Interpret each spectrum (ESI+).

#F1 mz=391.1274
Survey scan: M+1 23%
major, 15-100%	146.027 [C5H8NO2S+]	191.048 [C6H11N2O3S+]
minor, 0-15%	70.066	84.045 [C4H6NO+]	88.040	90.055	100.022 [C4H6NS+]	101.071 [C4H9N2O+]	129.066 [C5H9N2O2+]	147.030	152.991	157.061	190.071	200.103 [C8H14N3O3+]	201.087 [C8H13N2O4+]	255.023	274.085	302.080 [C11H16N3O5S+]
Ion formula probably C14H23N4O7S+. (p = 0.59). RT = 8.1 min CE 30.

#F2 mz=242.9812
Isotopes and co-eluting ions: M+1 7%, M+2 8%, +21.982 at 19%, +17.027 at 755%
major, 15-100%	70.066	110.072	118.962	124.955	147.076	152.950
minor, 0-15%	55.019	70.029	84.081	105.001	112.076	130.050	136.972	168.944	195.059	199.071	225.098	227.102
By mass alone: 55.019 C3H3O+. No confident formula. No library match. RT = 8.1 min CE 30.

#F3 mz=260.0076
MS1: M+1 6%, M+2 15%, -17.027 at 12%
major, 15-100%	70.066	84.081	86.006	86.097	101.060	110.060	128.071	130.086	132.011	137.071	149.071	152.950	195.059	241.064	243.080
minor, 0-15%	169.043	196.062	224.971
Neutral losses: H2O + NH3 to 224.971. No confident formula. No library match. RT = 8.1 min CE 30.

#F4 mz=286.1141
major, 15-100%	110.072 [C5H8N3+]	129.102 [C6H13N2O+]	154.072 [C5H8N5O+]	210.087 [C9H12N3O3+]
minor, 0-15%	70.066 [C4H8N+]	84.081 [C5H10N+]	116.071 [C5H10NO2+]	150.077 [C6H8N5+]	155.076	156.077	171.113 [C8H15N2O2+]	177.999	196.083 [C7H10N5O2+]	204.088	250.093 [C10H12N5O3+]	254.077	268.104 [C10H14N5O4+]	286.115 [precursor]
Likely formula C10H15N5O5 ([M+H]+, ion C10H16N5O5+). (p = 0.75). RT = 8.1 min CE 30.

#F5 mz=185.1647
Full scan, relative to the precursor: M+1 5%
major, 15-100%	70.066 [C4H8N+]	112.076 [C6H10NO+]	123.117 [C9H15+]	185.165 [precursor]
minor, 0-15%	58.066 [C3H8N+]	60.045 [C2H6NO+]	84.081 [C5H10N+]	137.071	137.079	138.055	139.086	140.071	140.143 [C9H18N+]	141.102 [C7H13N2O+]	157.097	167.081	168.138 [C10H18NO+]	183.096
Ion formula probably C10H21N2O+. (p = 0.88). RT = 8.1 min CE 30.

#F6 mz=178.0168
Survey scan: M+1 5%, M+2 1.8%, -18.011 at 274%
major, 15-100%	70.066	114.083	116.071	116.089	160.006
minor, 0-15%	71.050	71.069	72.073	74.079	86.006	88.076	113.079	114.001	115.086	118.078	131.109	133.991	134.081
Likely formula C5H7NO4S ([M+H]+, ion C5H8NO4S+). Much of the strong signal is not assigned to this ion. RT = 8.1 min CE 30.

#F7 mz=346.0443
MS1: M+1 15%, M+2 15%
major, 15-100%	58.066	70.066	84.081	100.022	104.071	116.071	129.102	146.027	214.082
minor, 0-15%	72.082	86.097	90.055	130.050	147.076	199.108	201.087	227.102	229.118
By mass alone: 130.050 C5H8NO3+, 116.071 C5H10NO2+, 104.071 C4H10NO2+, 90.055 C3H8NO2+, 86.097 C5H12N+, 84.081 C5H10N+, 72.082 C4H10N+, 70.066 C4H8N+, 58.066 C3H8N+. No confident formula. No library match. RT = 8.1 min CE 30.

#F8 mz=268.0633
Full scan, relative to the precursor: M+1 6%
major, 15-100%	118.065 [C8H8N+]	148.023 [C8H6NS+]	149.026	176.053 [C10H10NS+]	222.058 [C11H12NO2S+]
minor, 0-15%	60.045 [C2H6NO+]	70.066 [C4H8N+]	84.081 [C5H10N+]	100.022 [C4H6NS+]	105.001 [C3H5O2S+]	110.072	120.081 [C8H10N+]	123.055	129.102	146.027 [C5H8NO2S+]	164.070 [C9H10NO2+]	169.097	223.062
Likely formula C12H13NO4S ([M+H]+, ion C12H14NO4S+). (p = 0.90). RT = 8.1 min CE 30.
Structure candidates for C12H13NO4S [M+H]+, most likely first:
  O=C(O)C1CSC(Cc2ccccc2)(C(=O)O)N1 (in silico), p=17%
  O=C(O)C1CSC(C(C(=O)O)c2ccccc2)N1, p=3%
  other, p=80%

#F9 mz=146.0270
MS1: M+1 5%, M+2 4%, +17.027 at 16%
major, 15-100%	100.022 [C4H6NS+]	101.017	105.001 [C3H5O2S+]	146.027 [precursor]
minor, 0-15%	58.066	58.996 [C2H3S+]	72.081	74.024	84.045	86.990 [C3H3OS+]	99.092	100.076	102.055	112.112	117.066	118.053	119.049	129.139
Likely formula C5H7NO2S ([M+H]+, ion C5H8NO2S+). Likely class: Carboxylic acids and derivatives. (p = 0.72). RT = 8.1 min CE 30.
Structure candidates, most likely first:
  2-methyl-4,5-dihydro-1,3-thiazole-4-carboxylic acid, CC1=NC(C(=O)O)CS1 as [M+H]+, p=15%
  N-acetyl-l-cysteine, CC(=O)NC(CS)C(=O)O as [M+H-H2O]+, p=7%
  2-(ethynylamino)-3-sulfanylpropanoic acid, C#CNC(CS)C(=O)O as [M+H]+, p=4%
  3,4-dihydro-2H-1,4-thiazine-3-carboxylic acid, O=C(O)C1CSC=CN1 as [M+H]+ (in silico), p=3%
  other, p=71%

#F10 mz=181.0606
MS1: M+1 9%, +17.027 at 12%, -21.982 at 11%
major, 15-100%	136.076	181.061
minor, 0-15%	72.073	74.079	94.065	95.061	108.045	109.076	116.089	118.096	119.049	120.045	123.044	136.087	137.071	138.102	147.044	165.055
The ion is C8H9N2O3+. This ion alone may not settle the call. RT = 8.1 min CE 30.

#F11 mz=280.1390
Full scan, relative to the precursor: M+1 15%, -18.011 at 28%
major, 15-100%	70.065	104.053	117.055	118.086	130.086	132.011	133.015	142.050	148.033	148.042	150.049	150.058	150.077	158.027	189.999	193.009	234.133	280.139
Likely formula C11H21NO7 ([M+H]+, ion C11H22NO7+). RT = 8.1 min CE 30.

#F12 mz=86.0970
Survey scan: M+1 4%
major, 15-100%	69.071 [C5H9+]	84.081	86.097 [precursor]
minor, 0-15%	53.003	56.050 [C3H6N+]	57.034	57.058	58.066 [C3H8N+]	58.996	67.055	68.050	69.034	70.066	70.074	71.074	84.045
Likely formula C5H11N ([M+H]+, ion C5H12N+). (p = 0.79). RT = 8.2 min CE 30.

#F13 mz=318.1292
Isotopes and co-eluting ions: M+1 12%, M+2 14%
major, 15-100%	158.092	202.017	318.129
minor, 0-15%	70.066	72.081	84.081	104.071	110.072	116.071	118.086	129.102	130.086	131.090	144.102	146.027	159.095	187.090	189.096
Candidate ion formulas, none certain: C12H20N3O7+, score 0.71. Top candidate: [M+H]+ of C12H19N3O7. Under C12H20N3O7+: fragments: 158.092 C6H12N3O2+, 130.086 C6H12NO2+, 116.071 C5H10NO2+, 110.072 C5H8N3+, 84.081 C5H10N+, 72.081 C4H10N+, 70.066 C4H8N+. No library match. RT = 8.2 min CE 30.

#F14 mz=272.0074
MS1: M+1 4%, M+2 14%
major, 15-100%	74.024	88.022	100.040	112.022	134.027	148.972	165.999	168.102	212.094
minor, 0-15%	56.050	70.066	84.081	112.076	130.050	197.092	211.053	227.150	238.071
By mass alone: 130.050 C5H8NO3+, 100.040 C4H6NO2+, 74.024 C2H4NO2+, 70.066 C4H8N+, 56.050 C3H6N+. Candidate ion formulas, none certain: C6H10NO9S+, score 0.35. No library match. RT = 8.2 min CE 30.

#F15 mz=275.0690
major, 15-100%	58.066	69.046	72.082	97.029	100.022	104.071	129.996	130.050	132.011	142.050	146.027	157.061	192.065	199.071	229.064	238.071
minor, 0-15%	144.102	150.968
Neutral losses: CH2O2 to 229.064, C5H7NO3 to 146.027. Candidate ion formulas, none certain: C10H15N2O5S+, score 0.88. Top candidate: [M+H]+ of C10H14N2O5S. Under C10H15N2O5S+: assigned ions: 229.064 C9H13N2O3S+, 199.071 C8H11N2O4+, 192.065 C10H10NO3+, 157.061 C6H9N2O3+, 146.027 C5H8NO2S+, 144.102 C7H14NO2+, 142.050 C6H8NO3+, 132.011 C4H6NO2S+, 130.050 C5H8NO3+, 129.996 C4H4NO2S+, 104.071 C4H10NO2+, 100.022 C4H6NS+, 97.029 C5H5O2+, 72.082 C4H10N+, 69.046 C3H5N2+, 58.066 C3H8N+. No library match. The spectrum may be mixed. RT = 8.2 min CE 30.

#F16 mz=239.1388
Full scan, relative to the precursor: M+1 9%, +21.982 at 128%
major, 15-100%	70.066 [C4H8N+]	73.029 [C3H5O2+]	84.081 [C5H10N+]	88.022	105.001	122.939	128.071 [C6H10NO2+]	134.027	146.045	193.133 [C11H17N2O+]	194.081 [C10H12NO3+]	221.092	221.128 [C12H17N2O2+]	221.140	223.107 [C11H15N2O3+]	239.139 [precursor]
minor, 0-15%	165.055 [C9H9O3+]	212.128 [C11H18NO3+]
[M+H]+ of C12H18N2O3; probably NCCCNC(Cc1ccc(O)cc1)C(=O)O or a near isomer. (p = 0.81). RT = 8.2 min CE 30.
Structure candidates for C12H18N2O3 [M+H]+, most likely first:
  NCCCNC(Cc1ccc(O)cc1)C(=O)O, p=42%
  other, p=58%

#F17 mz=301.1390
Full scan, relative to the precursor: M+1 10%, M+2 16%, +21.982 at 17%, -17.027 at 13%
major, 15-100%	70.067	84.082	112.077 [C6H10NO+]	116.072 [C5H10NO2+]	126.091 [C7H12NO+]	130.086 [C6H12NO2+]	146.027	148.034	212.095 [C13H12N2O+•]	213.123 [C10H17N2O3+]	242.095	255.134 [C12H19N2O4+]	301.138 [precursor]
minor, 0-15%	70.064 [C4H8N+]	72.082	110.072	195.113 [C10H15N2O2+]	254.113
Likely formula C13H20N2O6 ([M+H]+, ion C13H21N2O6+). (p = 0.89). RT = 8.2 min CE 30.

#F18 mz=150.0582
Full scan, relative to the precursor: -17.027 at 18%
major, 15-100%	84.081 [C5H10N+]	85.065 [C5H9O+]	102.018	102.092 [C5H12NO+]	130.086	148.097
minor, 0-15%	56.050 [C3H6N+]	74.024 [C2H4NO2+]	86.069	102.038 [C4H8NS+]	103.013	103.095	104.017 [C3H6NOS+]	104.044	104.053 [C4H10NS+]	132.011	133.032 [C5H9O2S+]	148.023
Likely formula C5H11NO2S ([M+H]+, ion C5H12NO2S+). (p = 0.70). RT = 8.2 min CE 30.
Structure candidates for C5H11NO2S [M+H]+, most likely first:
  Methionine, CSCCC(N)C(=O)O, p=25%
  other, p=75%

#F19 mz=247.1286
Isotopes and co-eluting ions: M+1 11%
major, 15-100%	72.082 [C4H10N+]	84.045 [C4H6NO+]	118.086 [C5H12NO2+]	130.050 [C5H8NO3+]	160.043	184.097 [C9H14NO3+]	230.102 [C10H16NO5+]
minor, 0-15%	70.066 [C4H8N+]	73.085	86.097 [C5H12N+]	90.055 [C3H8NO2+]	110.071	116.071 [C5H10NO2+]	119.090	184.043	202.107	230.048	247.128 [precursor]
[M+H]+ of C10H18N2O5; best candidate, uncertain: gamma-glutamylvaline, CC(C)C(NC(=O)CCC(N)C(=O)O)C(=O)O. Likely class: Carboxylic acids and derivatives. (p = 0.68). RT = 8.2 min CE 30.
Structure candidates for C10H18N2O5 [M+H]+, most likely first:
  gamma-glutamylvaline, CC(C)C(NC(=O)CCC(N)C(=O)O)C(=O)O, p=68%
  2-amino-5-[[(1S)-1-carboxybutyl]amino]-5-oxopentanoic acid, CCCC(NC(=O)CCC(N)C(=O)O)C(=O)O, p=4%
  other, p=28%

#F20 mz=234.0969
major, 15-100%	70.066 [C4H8N+]	72.081 [C4H10N+]	74.061 [C3H8NO+]	84.081 [C5H10N+]	90.055 [C3H8NO2+]	97.029 [C5H5O2+]	101.060 [C5H9O2+]	110.071	112.076 [C6H10NO+]	130.086 [C6H12NO2+]	133.061	166.061	170.063	187.107	188.074	190.107 [C8H16NO4+]	207.124	216.123
Ion formula probably C9H16NO6+. (p = 0.65) The spectrum may be mixed. RT = 8.2 min CE 30.

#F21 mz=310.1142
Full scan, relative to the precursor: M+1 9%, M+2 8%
major, 15-100%	70.066 [C4H8N+]	110.072 [C5H8N3+]	156.077 [C6H10N3O2+]	205.994	235.082 [C10H11N4O3+]	310.114 [precursor]
minor, 0-15%	56.050 [C3H6N+]	84.081 [C5H10N+]	174.022	190.061 [C9H8N3O2+]	193.072 [C8H9N4O2+]	207.087 [C9H11N4O2+]	217.072 [C10H9N4O2+]	218.056 [C10H8N3O3+]	236.086	237.098 [C10H13N4O3+]	264.109 [C11H14N5O3+]	292.104 [C12H14N5O4+]
Likely formula C12H15N5O5 ([M+H]+, ion C12H16N5O5+). (p = 0.84). RT = 8.2 min CE 30.

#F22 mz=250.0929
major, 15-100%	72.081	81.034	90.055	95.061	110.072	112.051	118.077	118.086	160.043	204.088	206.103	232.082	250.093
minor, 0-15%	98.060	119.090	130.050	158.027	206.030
Neutral losses: H2O to 232.082, CO2 to 206.103, CH2O2 to 204.088. By mass alone: 130.050 C5H8NO3+, 118.086 C5H12NO2+, 98.060 C5H8NO+, 95.061 C5H7N2+, 90.055 C3H8NO2+, 81.034 C5H5O+, 72.081 C4H10N+. No confident formula. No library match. RT = 8.2 min CE 30.

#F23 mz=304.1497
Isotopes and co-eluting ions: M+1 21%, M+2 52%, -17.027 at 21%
major, 15-100%	72.081 [C4H10N+]	146.027	304.150 [precursor]
minor, 0-15%	70.066 [C4H8N+]	84.081 [C5H10N+]	86.097 [C5H12N+]	115.087 [C5H11N2O+]	130.050 [C5H8NO3+]	132.102 [C6H14NO2+]	142.050 [C6H8NO3+]	144.102 [C7H14NO2+]	147.076 [C5H11N2O3+]	159.076 [C6H11N2O3+]	186.022	198.112 [C10H16NO3+]	242.095	257.059	257.113 [C11H17N2O5+]
Ion formula probably C12H22N3O6+. The call may need more than this one scan. (p = 0.60). RT = 8.2 min CE 30.

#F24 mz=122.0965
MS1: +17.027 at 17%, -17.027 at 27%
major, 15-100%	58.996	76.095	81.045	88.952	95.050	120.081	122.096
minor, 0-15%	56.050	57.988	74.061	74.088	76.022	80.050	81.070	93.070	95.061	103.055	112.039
Ion formula probably C8H12N+. The call may need more than this one scan. RT = 8.2 min CE 30.

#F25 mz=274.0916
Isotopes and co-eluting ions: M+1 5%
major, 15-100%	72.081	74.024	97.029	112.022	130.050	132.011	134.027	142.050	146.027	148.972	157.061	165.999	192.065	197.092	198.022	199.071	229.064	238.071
Neutral losses: 2 H2O to 238.071, C5H8O4 to 142.050. By mass alone: 157.061 C6H9N2O3+, 142.050 C6H8NO3+, 130.050 C5H8NO3+, 97.029 C5H5O2+, 74.024 C2H4NO2+, 72.081 C4H10N+. No confident formula. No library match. RT = 8.3 min CE 30.

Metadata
Organism or sample type: Mus musculus gut microbiota
Instrument: Thermo Q Exactive Orbitrap
Study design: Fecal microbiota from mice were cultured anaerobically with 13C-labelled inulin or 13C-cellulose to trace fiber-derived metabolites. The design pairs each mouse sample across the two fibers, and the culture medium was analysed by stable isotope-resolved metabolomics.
Material: culture medium of fecal microbiota
Time: 24 h
Method: HILIC positive mode
Treatment: 13C-cellulose
Dose: 4 g/L
Dataset: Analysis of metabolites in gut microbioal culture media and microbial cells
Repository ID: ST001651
